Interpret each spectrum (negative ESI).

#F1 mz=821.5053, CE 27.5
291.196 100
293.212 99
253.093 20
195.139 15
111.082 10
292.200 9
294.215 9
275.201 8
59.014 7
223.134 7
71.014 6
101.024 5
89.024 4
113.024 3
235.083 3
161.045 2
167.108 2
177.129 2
Small ions: 111.082 C7H11O-, 71.014 C3H3O2-, 59.014 C2H3O2-.

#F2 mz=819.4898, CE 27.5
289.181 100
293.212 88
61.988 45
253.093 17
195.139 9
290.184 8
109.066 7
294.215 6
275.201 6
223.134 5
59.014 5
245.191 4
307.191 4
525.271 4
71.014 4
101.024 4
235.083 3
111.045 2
Fragments: 293.212 C18H29O3-, 289.181 C18H25O3-, 253.093 C9H17O8-. Best ion formula, uncertain: C45H71O13-.

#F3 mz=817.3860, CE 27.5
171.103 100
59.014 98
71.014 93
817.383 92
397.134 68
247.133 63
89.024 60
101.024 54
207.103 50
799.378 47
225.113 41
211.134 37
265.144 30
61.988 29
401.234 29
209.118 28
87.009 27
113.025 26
Mass differences fit H2O to 799.378. Small ions: 171.103 C9H15O3-, 71.014 C3H3O2-, 59.014 C2H3O2-.

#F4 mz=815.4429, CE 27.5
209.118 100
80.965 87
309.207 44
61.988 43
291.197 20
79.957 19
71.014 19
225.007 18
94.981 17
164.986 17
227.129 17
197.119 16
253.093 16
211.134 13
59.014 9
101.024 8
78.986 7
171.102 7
Small ions: 101.024 C4H5O3-, 71.014 C3H3O2-, 59.014 C2H3O2-.

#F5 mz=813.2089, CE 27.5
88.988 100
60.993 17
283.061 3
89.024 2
Assigned ions: 88.988 C2HO4-, 60.993 CHO3-. Best ion formula, uncertain: C35H41O22-.

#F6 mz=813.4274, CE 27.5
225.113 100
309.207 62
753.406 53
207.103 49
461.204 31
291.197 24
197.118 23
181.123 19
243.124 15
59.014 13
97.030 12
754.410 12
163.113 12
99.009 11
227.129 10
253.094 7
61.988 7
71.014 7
Mass differences fit C2H4O2 to 753.406. Small ions: 99.009 C4H3O3-, 97.030 C5H5O2-, 59.014 C2H3O2-.

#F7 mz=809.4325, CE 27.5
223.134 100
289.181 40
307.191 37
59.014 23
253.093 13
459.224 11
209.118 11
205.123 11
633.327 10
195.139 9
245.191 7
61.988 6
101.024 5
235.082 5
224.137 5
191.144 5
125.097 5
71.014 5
Fragment formulas: 459.224 C22H35O10-, 307.191 C18H27O4-, 289.181 C18H25O3-, 253.093 C9H17O8-, 223.134 C13H19O3-, 59.014 C2H3O2-. Best ion formula, uncertain: C42H65O15-.

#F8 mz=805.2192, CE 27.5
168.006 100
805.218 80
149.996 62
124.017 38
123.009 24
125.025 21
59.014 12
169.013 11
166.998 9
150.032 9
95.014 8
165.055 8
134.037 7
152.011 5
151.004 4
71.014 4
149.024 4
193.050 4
Fragments: 165.055 C9H9O3-, 149.024 C8H5O3-, 125.025 C6H5O3-, 95.014 C5H3O2-, 71.014 C3H3O2-, 59.014 C2H3O2-. Best ion formula, uncertain: C37H41O20-.

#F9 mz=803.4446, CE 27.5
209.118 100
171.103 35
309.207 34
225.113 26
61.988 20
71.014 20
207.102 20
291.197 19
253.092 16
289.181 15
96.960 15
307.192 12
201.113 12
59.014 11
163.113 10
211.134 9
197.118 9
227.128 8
Peaks explained: 309.207 C18H29O4-, 225.113 C12H17O4-, 209.118 C12H17O3-, 207.102 C12H15O3-, 171.103 C9H15O3-, 71.014 C3H3O2-. Best ion formula, uncertain: C40H67O16-.

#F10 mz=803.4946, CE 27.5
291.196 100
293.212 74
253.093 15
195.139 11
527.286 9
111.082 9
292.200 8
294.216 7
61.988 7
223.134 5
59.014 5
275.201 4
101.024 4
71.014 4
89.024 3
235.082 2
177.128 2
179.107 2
Assigned ions: 293.212 C18H29O3-, 291.196 C18H27O3-. Best ion formula, uncertain: C45H71O12-.

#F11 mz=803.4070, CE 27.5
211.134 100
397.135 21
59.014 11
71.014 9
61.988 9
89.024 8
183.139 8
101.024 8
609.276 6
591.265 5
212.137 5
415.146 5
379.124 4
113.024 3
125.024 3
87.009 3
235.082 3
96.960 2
Peaks explained: 397.135 C15H25O12-, 211.134 C12H19O3-. Likely formula C39H64O17 ([M-H]-, ion C39H63O17-).

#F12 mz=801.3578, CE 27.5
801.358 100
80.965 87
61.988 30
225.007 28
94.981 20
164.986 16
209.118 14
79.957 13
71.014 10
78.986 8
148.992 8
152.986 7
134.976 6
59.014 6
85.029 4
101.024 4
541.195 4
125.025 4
Small ions: 71.014 C3H3O2-, 59.014 C2H3O2-.

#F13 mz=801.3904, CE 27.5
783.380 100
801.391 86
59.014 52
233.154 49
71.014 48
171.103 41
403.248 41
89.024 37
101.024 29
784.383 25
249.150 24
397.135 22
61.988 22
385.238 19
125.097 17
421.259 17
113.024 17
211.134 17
Mass differences fit H2O to 783.380. Fragments: 783.380 C39H59O16-, 233.154 C15H21O2-, 59.014 C2H3O2-. Best ion formula, uncertain: C39H61O17-.

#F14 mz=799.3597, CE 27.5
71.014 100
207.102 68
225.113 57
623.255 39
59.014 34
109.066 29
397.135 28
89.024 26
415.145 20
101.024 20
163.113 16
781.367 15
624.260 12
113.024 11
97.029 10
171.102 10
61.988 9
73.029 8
Small ions: 109.066 C7H9O-, 71.014 C3H3O2-, 59.014 C2H3O2-.

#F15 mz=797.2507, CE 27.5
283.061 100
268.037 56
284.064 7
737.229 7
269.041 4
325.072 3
Peaks explained: 737.229 C34H41O18-, 283.061 C16H11O5-. [M+CH3COO]- of C34H42O18; a weak lead is COc1cc(O)c2c(=O)cc(-c3ccc(OC4OC(COC5OC(O)C(O)C(O)C5C)C(O)C(O)C4OC4OC(C)C(O)C(O)C4O)cc3)oc2c1 or something close to it.

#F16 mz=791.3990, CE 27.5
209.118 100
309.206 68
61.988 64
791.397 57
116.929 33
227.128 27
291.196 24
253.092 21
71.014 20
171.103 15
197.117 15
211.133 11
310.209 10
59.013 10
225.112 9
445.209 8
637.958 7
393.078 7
Small ions: 171.103 C9H15O3-, 71.014 C3H3O2-, 59.013 C2H3O2-.

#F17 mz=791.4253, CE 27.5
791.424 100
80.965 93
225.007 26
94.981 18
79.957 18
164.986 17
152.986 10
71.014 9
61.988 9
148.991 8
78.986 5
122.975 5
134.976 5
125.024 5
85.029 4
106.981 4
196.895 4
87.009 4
Fragments: 225.007 C6H9O7S-, 164.986 C4H5O5S-, 94.981 CH3O3S-, 80.965 HO3S-. A weak lead: SQDG 30:3;O2, C39H68O14S, [M-H]-.

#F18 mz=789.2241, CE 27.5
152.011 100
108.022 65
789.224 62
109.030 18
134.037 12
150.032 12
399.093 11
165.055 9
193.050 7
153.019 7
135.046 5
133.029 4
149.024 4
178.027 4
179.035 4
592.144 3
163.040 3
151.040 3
Main product ions: 399.093 C17H19O11-, 109.030 C6H5O2-. [M-H]- of C37H42O19; a weak lead is COc1cc(C(O)C(CO)Oc2ccc(C=CC(=O)OCC3(O)COC(OC4C(Oc5ccc(O)c(C(=O)O)c5)OCC(O)C4O)C3O)cc2OC)ccc1O or something close to it. Class: Lignan glycosides.
Ranked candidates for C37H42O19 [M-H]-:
  COc1cc(C(O)C(CO)Oc2ccc(C=CC(=O)OCC3(O)COC(OC4C(Oc5ccc(O)c(C(=O)O)c5)OCC(O)C4O)C3O)cc2OC)ccc1O 0.29
  COc1cc(C(O)C(CO)Oc2ccc(C=CC(=O)OCC3(O)COC(OC4C(Oc5ccc(C(=O)O)c(O)c5)OCC(O)C4O)C3O)cc2OC)ccc1O 0.04
  something else 0.67

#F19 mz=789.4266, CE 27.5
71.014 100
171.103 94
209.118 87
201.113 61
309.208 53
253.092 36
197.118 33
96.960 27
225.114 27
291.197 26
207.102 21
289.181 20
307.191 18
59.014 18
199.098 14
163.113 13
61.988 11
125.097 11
Main product ions: 209.118 C12H17O3-, 171.103 C9H15O3-, 71.014 C3H3O2-. Best ion formula, uncertain: C39H65O16-.

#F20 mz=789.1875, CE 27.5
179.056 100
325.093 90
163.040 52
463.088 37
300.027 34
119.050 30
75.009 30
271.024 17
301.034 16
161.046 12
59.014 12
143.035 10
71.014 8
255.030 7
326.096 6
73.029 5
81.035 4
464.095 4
Peaks explained: 463.088 C21H19O12-, 325.093 C15H17O8-, 179.056 C6H11O6-, 163.040 C9H7O3-, 119.050 C8H7O-, 75.009 C2H3O3-. Best ion formula, uncertain: C36H37O20-.

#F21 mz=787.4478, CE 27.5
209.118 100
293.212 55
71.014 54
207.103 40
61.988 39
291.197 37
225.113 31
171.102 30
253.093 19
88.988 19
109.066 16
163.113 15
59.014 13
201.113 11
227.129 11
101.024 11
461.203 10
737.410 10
Small ions: 163.113 C11H15O-, 109.066 C7H9O-, 71.014 C3H3O2-.

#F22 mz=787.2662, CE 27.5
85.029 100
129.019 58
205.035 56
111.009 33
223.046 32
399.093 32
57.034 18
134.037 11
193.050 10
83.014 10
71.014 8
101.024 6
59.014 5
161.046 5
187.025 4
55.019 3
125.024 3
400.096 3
Peaks explained: 205.035 C7H9O7-, 129.019 C5H5O4-, 111.009 C5H3O3-, 85.029 C4H5O2-. Best ion formula, uncertain: C35H47O20-.

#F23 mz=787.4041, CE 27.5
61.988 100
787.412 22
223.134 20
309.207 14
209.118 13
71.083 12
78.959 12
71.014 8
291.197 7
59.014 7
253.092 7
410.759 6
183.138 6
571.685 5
Small ions: 71.014 C3H3O2-, 59.014 C2H3O2-.

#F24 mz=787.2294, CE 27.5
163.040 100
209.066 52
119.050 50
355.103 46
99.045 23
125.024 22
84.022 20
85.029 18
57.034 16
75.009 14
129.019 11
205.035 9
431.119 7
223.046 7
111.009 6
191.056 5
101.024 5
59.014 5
Fragments: 209.066 C7H13O7-, 163.040 C9H7O3-. Best ion formula, uncertain: C34H43O21-.

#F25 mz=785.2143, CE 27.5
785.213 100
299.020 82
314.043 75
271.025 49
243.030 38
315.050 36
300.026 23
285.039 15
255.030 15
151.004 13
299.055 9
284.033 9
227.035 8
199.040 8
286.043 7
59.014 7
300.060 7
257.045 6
[M-H]- of C34H42O21; a weak lead is COc1cc(-c2oc3cc(O)cc(O)c3c(=O)c2OC2OC(COC3OC(CO)C(O)C(O)C3O)C(O)C(O)C2OC2OC(C)C(O)C(O)C2O)ccc1O or something close to it. Class: Flavonoids.
Ranked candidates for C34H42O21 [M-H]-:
  COc1cc(-c2oc3cc(O)cc(O)c3c(=O)c2OC2OC(COC3OC(C)C(O)C(O)C3O)C(O)C(O)C2OC2OC(CO)C(O)C(O)C2O)ccc1O 0.09
  COc1cc(-c2oc3cc(O)cc(O)c3c(=O)c2OC2OC(CO)C(O)C(O)C2OC2OC(C)C(O)C(O)C2OC2OC(CO)C(O)C(O)C2O)ccc1O 0.05
  COc1cc(-c2oc3cc(O)cc(O)c3c(=O)c2OC2OC(COC3OC(CO)C(O)C(O)C3O)C(O)C(O)C2OC2OC(C)C(O)C(O)C2O)ccc1O 0.05
  something else 0.81

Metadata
Source given for the study: Robinia pseudoacacia
MS platform: Q Exactive
Study: Reference metabolome of Robinia pseudoacacia, several tissues, redundant spectra removed
